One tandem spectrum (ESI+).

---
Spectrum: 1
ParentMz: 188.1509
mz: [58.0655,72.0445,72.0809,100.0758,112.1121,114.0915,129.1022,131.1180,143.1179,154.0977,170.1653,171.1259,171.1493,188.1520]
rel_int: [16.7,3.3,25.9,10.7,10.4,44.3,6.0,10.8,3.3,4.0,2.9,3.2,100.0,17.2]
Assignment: Ion C7H18N5O+, likely [M+H]+ of C7H17N5O; structure open. The spectrum may be mixed. Observed at 9.0 min. Energy setting: 30.

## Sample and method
Organism: Arabidopsis thaliana
Instrument: Thermo Q Exactive HF hybrid Orbitrap
Material: plant tissue
Method: HILIC amide, positive mode
Project: Arabidopsis Nit1 knockout metabolomics
Accession: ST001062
